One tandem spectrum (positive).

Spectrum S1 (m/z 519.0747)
strong (>30%): 519.0742 [C21H20NaO14+ precursor] 299.0615 [C9H15O11+]
medium (5-30%): 501.0627 [C21H18NaO13+ (loss of H2O)] 473.0692 [C20H18NaO12+ (loss of CH2O2)] 415.0332 367.0638 [C14H16NaO10+] 349.0529 [C14H14NaO9+] 344.9758 331.0421 [C14H12NaO8+] 167.0554 [C5H11O6+]
Best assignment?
Likely 3,4-di-O-galloylquinic acid, O=C(OC1CC(O)(C(=O)O)CC(O)C1OC(=O)c1cc(O)c(O)c(O)c1)c1cc(O)c(O)c(O)c1 or a close isomer (C21H20O14, [M+Na]+). Confidence 0.77. Retention time: 3.1 min.
Ranked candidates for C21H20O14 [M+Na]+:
3,4-di-O-galloylquinic acid, O=C(OC1CC(O)(C(=O)O)CC(O)C1OC(=O)c1cc(O)c(O)c(O)c1)c1cc(O)c(O)c(O)c1, p=0.23
O=C(OC1CC(O)(C(=O)O)CC(OC(=O)c2cc(O)c(O)c(O)c2)C1O)c1cc(O)c(O)c(O)c1, p=0.14
O=C(O)C1(O)CC(O)C(O)C(O)C1(C(=O)c1cc(O)c(O)c(O)c1)C(=O)c1cc(O)c(O)c(O)c1, p=0.06
O=C(O)C1(O)CC(O)C(O)(C(=O)c2cc(O)c(O)c(O)c2)C(O)(C(=O)c2cc(O)c(O)c(O)c2)C1, p=0.03
not listed, p=0.54

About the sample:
Species: Rhus copallinum
Acquired on: Orbitrap Fusion
Setting: botanical garden, adult live plants
Material: leaf
Data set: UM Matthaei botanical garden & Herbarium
